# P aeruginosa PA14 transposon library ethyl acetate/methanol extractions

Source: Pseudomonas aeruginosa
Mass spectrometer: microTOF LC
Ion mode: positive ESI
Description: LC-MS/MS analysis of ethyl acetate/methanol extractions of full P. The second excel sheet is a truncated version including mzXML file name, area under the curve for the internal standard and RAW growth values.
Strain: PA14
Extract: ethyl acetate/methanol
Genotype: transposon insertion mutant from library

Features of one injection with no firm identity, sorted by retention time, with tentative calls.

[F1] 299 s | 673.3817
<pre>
- 673.377 = 999 (C32H58NaO13+ precursor)
- 315.104 = 712
- 381.261 = 570
- 382.258 = 254
- 503.243 = 239
- 527.320 = 136 (C26H48NaO9+ (C6H10O4 lost))
- 504.239 = 128
- 211.135 = 126 (C12H19O3+)
- 316.105 = 118
- 333.122 = 111
</pre>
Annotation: [M+Na]+ of C32H58O13; a weak lead is Rha-Rha-C10-C10, CCCCCCCC(CC(=O)O)OC(=O)CC(CCCCCCC)OC1OC(C)C(O)C(O)C1OC1OC(C)C(O)C(O)C1O or something close to it. Likely class: Fatty Acyls.
Structure candidates for C32H58O13 [M+Na]+, most likely first: Rha-Rha-C10-C10, CCCCCCCC(CC(=O)O)OC(=O)CC(CCCCCCC)OC1OC(C)C(O)C(O)C1OC1OC(C)C(O)C(O)C1O: 63%; CCCCCCCC(CC(=O)O)OC(=O)CC(CCCCCCC)OC1OC(C)C(O)C(OC2OC(C)C(O)C(O)C2O)C1O: 6%; CCCCCCCC(CC(=O)O)OC(=O)CC(CCCCCCC)OC1(OC2OC(C)C(O)C(O)C2O)COC(C)C(O)C1O: 5%; CCCCCC(C)C(CC(=O)O)OC(=O)CC(OC1OC(C)C(O)C(O)C1OC1OC(C)C(O)C(O)C1O)C(C)CCCCC: 4%; something else: 22%

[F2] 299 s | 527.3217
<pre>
- 381.263 = 999
- 527.318 = 958 (C26H48NaO9+ precursor)
- 211.127 = 688
- 357.189 = 534
- 382.255 = 222
- 169.040 = 181
- 180.991 = 104
- 187.052 = 101
- 179.143 = 86 (C12H19O+)
- 217.839 = 86
</pre>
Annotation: [M+Na]+ of C26H48O9; a weak lead is Rha-C10-C10, CCCCCCCC(CC(=O)O)OC(=O)CC(CCCCCCC)OC1OC(C)C(O)C(O)C1O or something close to it. A better scan would help confirm this.
Structure candidates for C26H48O9 [M+Na]+, most likely first: Rha-C10-C10, CCCCCCCC(CC(=O)O)OC(=O)CC(CCCCCCC)OC1OC(C)C(O)C(O)C1O: 58%; something else: 42%

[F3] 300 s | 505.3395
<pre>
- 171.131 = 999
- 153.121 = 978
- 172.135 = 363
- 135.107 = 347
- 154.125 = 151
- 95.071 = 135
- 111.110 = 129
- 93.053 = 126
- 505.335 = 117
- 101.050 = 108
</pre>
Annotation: Tentative composition C26H49O9+. A better scan would help confirm this. Much of the strong signal is not assigned to this ion.

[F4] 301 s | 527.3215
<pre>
- 527.316 = 999 (C26H48NaO9+ precursor)
- 381.261 = 662 (C20H38NaO5+ (C6H10O4 lost))
- 357.188 = 418
- 211.125 = 391
- 382.263 = 245
- 429.748 = 112
- 358.195 = 97
- 108.044 = 92
- 253.126 = 92 (C10H21O7+)
- 169.039 = 79
</pre>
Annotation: Likely Rha-C10-C10, CCCCCCCC(CC(=O)O)OC(=O)CC(CCCCCCC)OC1OC(C)C(O)C(O)C1O or a close isomer (C26H48O9, [M+Na]+). Likely class: Fatty Acyls.
Structure candidates for C26H48O9 [M+Na]+, most likely first: Rha-C10-C10, CCCCCCCC(CC(=O)O)OC(=O)CC(CCCCCCC)OC1OC(C)C(O)C(O)C1O: 75%; something else: 25%

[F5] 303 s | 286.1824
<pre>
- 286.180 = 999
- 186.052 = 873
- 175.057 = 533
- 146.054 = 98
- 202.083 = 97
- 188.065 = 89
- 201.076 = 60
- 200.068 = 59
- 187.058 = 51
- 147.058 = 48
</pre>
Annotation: Reads as calcium adduct ion (CaC15H29NNa+).

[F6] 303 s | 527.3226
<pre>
- 527.324 = 999 (C26H48NaO9+ precursor)
- 381.262 = 934 (C20H38NaO5+ (C6H10O4 lost))
- 357.201 = 564
- 211.129 = 522 (C10H20NaO3+)
- 382.260 = 248
- 212.129 = 176
- 301.139 = 97
- 358.185 = 92
- 383.262 = 80
- 300.233 = 72
</pre>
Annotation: [M+Na]+ of C26H48O9; a weak lead is Rha-C10-C10, CCCCCCCC(CC(=O)O)OC(=O)CC(CCCCCCC)OC1OC(C)C(O)C(O)C1O or something close to it. A better scan would help confirm this.
Structure candidates for C26H48O9 [M+Na]+, most likely first: Rha-C10-C10, CCCCCCCC(CC(=O)O)OC(=O)CC(CCCCCCC)OC1OC(C)C(O)C(O)C1O: 54%; CCCCCCCCC(OC(=O)CC(CCCCCCC)OC1OC(C)C(O)C(O)C1O)C(=O)O: 3%; something else: 43%

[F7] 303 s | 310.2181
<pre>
- 310.217 = 999 (C21H28NO+ precursor)
- 172.074 = 783 (C11H10NO+ (C10H18 lost))
- 188.067 = 555
- 159.068 = 367
- 174.046 = 188
- 198.086 = 162
- 175.057 = 159
- 183.068 = 157
- 185.070 = 154
- 210.089 = 154 (C14H12NO+ (C7H16 lost))
</pre>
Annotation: Tentative composition C21H28NO+.
Structure candidates for C21H27NO [M+H]+, most likely first: Pseudopteroxazole, CC(C)=CC1CC(C)C2CCC(C)c3c2c1c(C)c1ncoc31: 10%; something else: 90%

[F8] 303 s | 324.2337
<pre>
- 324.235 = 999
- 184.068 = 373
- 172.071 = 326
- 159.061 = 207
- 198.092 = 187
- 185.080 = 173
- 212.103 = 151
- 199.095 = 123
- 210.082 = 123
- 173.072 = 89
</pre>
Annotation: Tentative composition C22H30NO+. A better scan would help confirm this. Much of the strong signal is not assigned to this ion.

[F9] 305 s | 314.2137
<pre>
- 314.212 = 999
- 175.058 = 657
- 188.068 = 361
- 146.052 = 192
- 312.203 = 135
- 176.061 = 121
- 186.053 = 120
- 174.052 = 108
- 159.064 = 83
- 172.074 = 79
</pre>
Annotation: Tentative composition C20H28NO2+. A better scan would help confirm this. Much of the strong signal is not assigned to this ion.

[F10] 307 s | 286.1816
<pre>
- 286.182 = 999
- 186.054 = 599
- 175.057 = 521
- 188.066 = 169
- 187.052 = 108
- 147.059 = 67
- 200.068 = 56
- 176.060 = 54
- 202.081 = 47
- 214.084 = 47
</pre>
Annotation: Tentative composition C18H24NO2+. A better scan would help confirm this.

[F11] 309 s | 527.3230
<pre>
- 527.317 = 999 (C26H48NaO9+ precursor)
- 381.262 = 817 (C20H38NaO5+ (C6H10O4 lost))
- 211.129 = 392 (C10H20NaO3+)
- 357.189 = 350
- 229.140 = 137 (C10H22NaO4+)
- 382.256 = 130
- 212.131 = 103
- 358.204 = 94
- 169.043 = 91
- 187.053 = 54
</pre>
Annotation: [M+Na]+ of C26H48O9; a weak lead is Rha-C10-C10, CCCCCCCC(CC(=O)O)OC(=O)CC(CCCCCCC)OC1OC(C)C(O)C(O)C1O or something close to it.
Structure candidates for C26H48O9 [M+Na]+, most likely first: Rha-C10-C10, CCCCCCCC(CC(=O)O)OC(=O)CC(CCCCCCC)OC1OC(C)C(O)C(O)C1O: 51%; something else: 49%

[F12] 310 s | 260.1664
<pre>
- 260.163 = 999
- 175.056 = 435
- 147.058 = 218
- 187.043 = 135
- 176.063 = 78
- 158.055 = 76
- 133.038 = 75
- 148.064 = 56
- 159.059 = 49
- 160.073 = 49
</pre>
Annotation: Tentative composition C16H22NO2+. A better scan would help confirm this.

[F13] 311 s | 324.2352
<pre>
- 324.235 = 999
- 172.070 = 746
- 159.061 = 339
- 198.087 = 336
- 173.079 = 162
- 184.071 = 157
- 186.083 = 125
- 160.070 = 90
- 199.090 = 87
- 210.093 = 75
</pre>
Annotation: Tentative composition C22H30NO+. A better scan would help confirm this. Much of the strong signal is not assigned to this ion.

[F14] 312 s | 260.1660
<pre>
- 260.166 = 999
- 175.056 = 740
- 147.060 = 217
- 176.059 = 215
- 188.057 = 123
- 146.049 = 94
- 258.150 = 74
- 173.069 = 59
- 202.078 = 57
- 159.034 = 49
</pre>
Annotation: Tentative composition C16H22NO2+. A better scan would help confirm this. Much of the strong signal is not assigned to this ion.

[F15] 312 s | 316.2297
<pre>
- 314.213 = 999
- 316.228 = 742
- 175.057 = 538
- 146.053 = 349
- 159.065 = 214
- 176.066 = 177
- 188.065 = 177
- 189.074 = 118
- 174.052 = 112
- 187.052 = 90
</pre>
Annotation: Tentative composition C20H30NO2+. A better scan would help confirm this.

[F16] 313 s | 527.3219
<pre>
- 527.320 = 999 (C26H48NaO9+ precursor)
- 381.263 = 751
- 211.129 = 501 (C10H20NaO3+)
- 357.188 = 490
- 169.038 = 81
- 212.129 = 74
- 358.195 = 73
- 187.054 = 71
- 346.333 = 42
- 382.265 = 40
</pre>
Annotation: Likely Rha-C10-C10, CCCCCCCC(CC(=O)O)OC(=O)CC(CCCCCCC)OC1OC(C)C(O)C(O)C1O or a close isomer (C26H48O9, [M+Na]+). Likely class: Fatty Acyls.
Structure candidates for C26H48O9 [M+Na]+, most likely first: Rha-C10-C10, CCCCCCCC(CC(=O)O)OC(=O)CC(CCCCCCC)OC1OC(C)C(O)C(O)C1O: 79%; something else: 21%

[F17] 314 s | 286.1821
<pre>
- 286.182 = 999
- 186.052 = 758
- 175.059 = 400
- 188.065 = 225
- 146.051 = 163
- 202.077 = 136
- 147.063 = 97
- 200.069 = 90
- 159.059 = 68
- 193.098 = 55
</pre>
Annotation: Tentative composition C18H24NO2+. A better scan would help confirm this. Much of the strong signal is not assigned to this ion.

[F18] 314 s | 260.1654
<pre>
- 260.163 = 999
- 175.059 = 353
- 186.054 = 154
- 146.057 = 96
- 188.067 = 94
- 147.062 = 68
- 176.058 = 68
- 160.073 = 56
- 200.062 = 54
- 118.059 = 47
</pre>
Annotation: Tentative composition C16H22NO2+. A better scan would help confirm this.

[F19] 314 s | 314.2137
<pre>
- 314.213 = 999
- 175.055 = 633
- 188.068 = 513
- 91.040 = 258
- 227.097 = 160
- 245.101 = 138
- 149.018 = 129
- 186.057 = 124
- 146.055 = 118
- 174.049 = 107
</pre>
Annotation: Tentative composition C20H28NO2+. A better scan would help confirm this. Much of the strong signal is not assigned to this ion.

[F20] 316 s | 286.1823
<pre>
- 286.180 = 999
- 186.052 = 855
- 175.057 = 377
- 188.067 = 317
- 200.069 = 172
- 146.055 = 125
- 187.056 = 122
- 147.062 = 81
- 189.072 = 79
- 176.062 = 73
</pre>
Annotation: Tentative composition C18H24NO2+. A better scan would help confirm this. Much of the strong signal is not assigned to this ion.

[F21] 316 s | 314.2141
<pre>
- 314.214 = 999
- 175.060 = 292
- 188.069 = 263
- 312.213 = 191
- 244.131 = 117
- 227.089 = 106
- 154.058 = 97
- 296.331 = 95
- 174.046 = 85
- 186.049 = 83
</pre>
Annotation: Tentative composition C20H28NO2+. A better scan would help confirm this.

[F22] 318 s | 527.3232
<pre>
- 527.318 = 999 (C26H48NaO9+ precursor)
- 381.259 = 689 (C20H38NaO5+ (C6H10O4 lost))
- 211.126 = 668
- 357.188 = 501
- 382.261 = 93
- 358.193 = 93
- 169.044 = 64
- 187.051 = 59
- 212.125 = 53
- 193.116 = 30
</pre>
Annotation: Likely Rha-C10-C10, CCCCCCCC(CC(=O)O)OC(=O)CC(CCCCCCC)OC1OC(C)C(O)C(O)C1O or a close isomer (C26H48O9, [M+Na]+). Likely class: Fatty Acyls.
Structure candidates for C26H48O9 [M+Na]+, most likely first: Rha-C10-C10, CCCCCCCC(CC(=O)O)OC(=O)CC(CCCCCCC)OC1OC(C)C(O)C(O)C1O: 78%; something else: 22%

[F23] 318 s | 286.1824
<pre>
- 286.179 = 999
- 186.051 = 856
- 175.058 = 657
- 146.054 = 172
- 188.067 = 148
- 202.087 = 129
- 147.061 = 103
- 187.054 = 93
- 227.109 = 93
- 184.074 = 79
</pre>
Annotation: Tentative composition C18H24NO2+. A better scan would help confirm this. Much of the strong signal is not assigned to this ion.

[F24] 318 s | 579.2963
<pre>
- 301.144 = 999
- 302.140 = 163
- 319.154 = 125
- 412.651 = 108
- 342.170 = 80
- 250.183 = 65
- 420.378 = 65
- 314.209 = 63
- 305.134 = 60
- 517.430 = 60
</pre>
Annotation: Tentative composition C32H44NaO8+. A better scan would help confirm this.

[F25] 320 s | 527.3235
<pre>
- 527.316 = 999 (C26H48NaO9+ precursor)
- 381.260 = 606 (C20H38NaO5+ (C6H10O4 lost))
- 357.185 = 559 (C16H30NaO7+ (C10H18O2 lost))
- 211.128 = 551 (C10H20NaO3+)
- 169.044 = 93
- 358.193 = 89
- 212.130 = 78
- 382.262 = 75
- 85.016 = 50
- 415.240 = 41
</pre>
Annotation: Likely Rha-C10-C10, CCCCCCCC(CC(=O)O)OC(=O)CC(CCCCCCC)OC1OC(C)C(O)C(O)C1O or a close isomer (C26H48O9, [M+Na]+). Likely class: Fatty Acyls.
Structure candidates for C26H48O9 [M+Na]+, most likely first: Rha-C10-C10, CCCCCCCC(CC(=O)O)OC(=O)CC(CCCCCCC)OC1OC(C)C(O)C(O)C1O: 79%; something else: 21%

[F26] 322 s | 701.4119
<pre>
- 701.412 = 999 (C34H62NaO13+ precursor)
- 315.106 = 583
- 409.290 = 562
- 555.342 = 179 (C26H51O12+ (C8H11NaO lost))
- 410.301 = 157
- 503.250 = 155
- 211.131 = 111
- 556.336 = 82
- 169.034 = 72 (C4H9O7+)
- 387.098 = 70
</pre>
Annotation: Tentative composition C34H62NaO13+. A better scan would help confirm this.

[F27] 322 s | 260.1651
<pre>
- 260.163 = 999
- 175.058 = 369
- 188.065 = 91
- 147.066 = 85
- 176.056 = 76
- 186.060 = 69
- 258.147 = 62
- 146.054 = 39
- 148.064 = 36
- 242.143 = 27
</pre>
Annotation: Tentative composition C16H22NO2+. A better scan would help confirm this.

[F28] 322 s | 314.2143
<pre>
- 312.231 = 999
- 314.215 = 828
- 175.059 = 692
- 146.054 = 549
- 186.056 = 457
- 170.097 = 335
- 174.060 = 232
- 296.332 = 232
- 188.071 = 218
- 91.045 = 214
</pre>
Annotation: Tentative composition C20H28NO2+. A better scan would help confirm this. Much of the strong signal is not assigned to this ion.

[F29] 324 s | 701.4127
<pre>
- 701.405 = 999 (C34H62NaO13+ precursor)
- 409.293 = 701
- 555.353 = 542
- 315.108 = 505
- 503.242 = 183 (C22H40NaO11+ (C12H22O2 lost))
- 211.126 = 127
- 169.042 = 126
- 410.296 = 113
- 531.275 = 109
- 316.104 = 98
</pre>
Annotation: [M+Na]+ of C34H62O13; a weak lead is CCCCCCCCCC(CC(=O)O)OC(=O)CC(CCCCCCC)OC1OC(C)C(O)C(O)C1OC1OC(C)C(O)C(O)C1O or something close to it.
Structure candidates for C34H62O13 [M+Na]+, most likely first: CCCCCCCCCC(CC(=O)O)OC(=O)CC(CCCCCCC)OC1OC(C)C(O)C(O)C1OC1OC(C)C(O)C(O)C1O: 38%; something else: 62%

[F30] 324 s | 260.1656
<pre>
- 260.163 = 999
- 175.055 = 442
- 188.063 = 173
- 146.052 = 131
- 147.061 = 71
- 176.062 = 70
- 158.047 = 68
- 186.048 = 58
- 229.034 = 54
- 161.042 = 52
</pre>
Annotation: Tentative composition C16H22NO2+. A better scan would help confirm this.

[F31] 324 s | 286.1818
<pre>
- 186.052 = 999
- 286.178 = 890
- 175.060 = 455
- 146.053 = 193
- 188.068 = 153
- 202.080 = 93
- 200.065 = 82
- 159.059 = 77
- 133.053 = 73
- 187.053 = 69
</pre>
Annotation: Reads as calcium adduct ion (CaC15H29NNa+).

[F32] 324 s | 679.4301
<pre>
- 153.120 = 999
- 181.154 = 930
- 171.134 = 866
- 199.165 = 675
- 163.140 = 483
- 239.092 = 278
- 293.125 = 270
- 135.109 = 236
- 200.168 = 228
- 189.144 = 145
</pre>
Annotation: Tentative composition C34H63O13+. A better scan would help confirm this. Much of the strong signal is not assigned to this ion.

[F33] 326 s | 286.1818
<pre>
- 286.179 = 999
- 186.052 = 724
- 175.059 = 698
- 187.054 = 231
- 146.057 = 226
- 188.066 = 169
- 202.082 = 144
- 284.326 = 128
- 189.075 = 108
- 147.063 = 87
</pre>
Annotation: Reads as calcium adduct ion (CaC15H29NNa+).

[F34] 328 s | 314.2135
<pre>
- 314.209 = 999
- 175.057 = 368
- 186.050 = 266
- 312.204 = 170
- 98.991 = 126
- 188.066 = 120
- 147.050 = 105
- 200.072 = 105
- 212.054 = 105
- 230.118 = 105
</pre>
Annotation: Tentative composition C20H28NO2+. A better scan would help confirm this.
